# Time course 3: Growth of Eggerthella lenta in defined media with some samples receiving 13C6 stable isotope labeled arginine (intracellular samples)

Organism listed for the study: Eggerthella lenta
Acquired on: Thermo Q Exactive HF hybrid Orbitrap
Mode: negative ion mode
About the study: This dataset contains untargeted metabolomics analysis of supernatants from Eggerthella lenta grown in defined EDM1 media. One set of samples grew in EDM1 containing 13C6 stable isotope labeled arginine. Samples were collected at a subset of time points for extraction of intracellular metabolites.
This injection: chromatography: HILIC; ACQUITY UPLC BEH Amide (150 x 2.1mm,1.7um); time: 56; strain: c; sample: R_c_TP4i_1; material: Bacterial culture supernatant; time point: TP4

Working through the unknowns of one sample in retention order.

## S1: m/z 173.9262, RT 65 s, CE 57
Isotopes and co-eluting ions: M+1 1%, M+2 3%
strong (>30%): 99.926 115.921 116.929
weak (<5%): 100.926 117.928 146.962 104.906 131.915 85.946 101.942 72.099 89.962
Reads as inorganic or metal-containing ion. (p = 0.80)

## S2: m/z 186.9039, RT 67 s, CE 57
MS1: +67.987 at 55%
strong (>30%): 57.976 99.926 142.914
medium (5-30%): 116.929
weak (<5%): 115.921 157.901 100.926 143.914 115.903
Reads as inorganic or metal-containing ion. (p = 0.65)

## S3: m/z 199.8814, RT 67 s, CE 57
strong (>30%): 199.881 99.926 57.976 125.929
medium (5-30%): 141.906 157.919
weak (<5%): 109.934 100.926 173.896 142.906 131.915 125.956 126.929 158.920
Reads as inorganic or metal-containing ion. (p = 0.80)

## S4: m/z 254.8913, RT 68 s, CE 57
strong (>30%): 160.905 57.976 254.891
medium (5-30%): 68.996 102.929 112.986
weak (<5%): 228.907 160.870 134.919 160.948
Reads as inorganic or metal-containing ion. (p = 0.65)

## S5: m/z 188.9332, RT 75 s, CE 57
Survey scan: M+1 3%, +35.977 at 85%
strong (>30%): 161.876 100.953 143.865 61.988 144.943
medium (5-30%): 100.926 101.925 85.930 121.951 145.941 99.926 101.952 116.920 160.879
Reads as inorganic or metal-containing ion. (p = 0.80)

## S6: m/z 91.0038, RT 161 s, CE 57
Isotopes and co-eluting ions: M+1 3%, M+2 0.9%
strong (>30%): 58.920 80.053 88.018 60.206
Best ion formula, uncertain: C2H3O4-. Some main peaks are unassigned, so the spectrum may be mixed.

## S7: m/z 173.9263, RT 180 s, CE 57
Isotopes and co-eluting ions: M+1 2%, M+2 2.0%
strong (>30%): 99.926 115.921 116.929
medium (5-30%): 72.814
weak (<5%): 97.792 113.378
Reads as metal adduct ion. (p = 0.86)

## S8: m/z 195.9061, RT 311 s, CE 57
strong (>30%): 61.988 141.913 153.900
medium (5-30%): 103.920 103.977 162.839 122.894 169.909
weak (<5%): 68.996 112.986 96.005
Reads as inorganic or metal-containing ion. (p = 0.80)

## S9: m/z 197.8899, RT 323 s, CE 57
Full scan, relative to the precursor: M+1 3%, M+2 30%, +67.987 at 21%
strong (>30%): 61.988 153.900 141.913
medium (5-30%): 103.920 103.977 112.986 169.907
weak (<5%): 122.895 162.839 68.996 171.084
Reads as inorganic or metal-containing ion. (p = 0.80)

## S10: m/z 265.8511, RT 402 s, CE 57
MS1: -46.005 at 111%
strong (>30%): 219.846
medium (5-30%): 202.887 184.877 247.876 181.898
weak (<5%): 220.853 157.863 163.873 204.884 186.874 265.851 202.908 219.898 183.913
Reads as inorganic or metal-containing ion. (p = 0.80)

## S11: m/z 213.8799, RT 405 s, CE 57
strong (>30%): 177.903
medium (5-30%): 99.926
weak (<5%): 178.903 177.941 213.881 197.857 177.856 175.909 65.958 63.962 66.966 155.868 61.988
Reads as inorganic or metal-containing ion. (p = 0.80)

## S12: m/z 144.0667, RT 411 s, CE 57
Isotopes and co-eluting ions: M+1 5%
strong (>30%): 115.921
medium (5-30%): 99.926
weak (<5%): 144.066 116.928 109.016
Best ion formula, uncertain: C6H10NO3-. A better scan would help confirm this. Some main peaks are unassigned, so the spectrum may be mixed.

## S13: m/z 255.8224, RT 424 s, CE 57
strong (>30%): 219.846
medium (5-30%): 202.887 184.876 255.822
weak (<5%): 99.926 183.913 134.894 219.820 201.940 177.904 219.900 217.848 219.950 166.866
Reads as inorganic or metal-containing ion. (p = 0.80)

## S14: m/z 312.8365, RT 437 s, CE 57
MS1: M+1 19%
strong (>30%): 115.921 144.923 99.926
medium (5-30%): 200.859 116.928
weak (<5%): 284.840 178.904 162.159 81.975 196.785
Reads as inorganic or metal-containing ion. (p = 0.80)

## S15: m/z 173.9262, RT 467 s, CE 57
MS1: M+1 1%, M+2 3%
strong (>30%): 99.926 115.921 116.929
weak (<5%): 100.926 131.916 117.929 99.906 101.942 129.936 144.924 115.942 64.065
Reads as metal adduct ion. (p = 0.86)
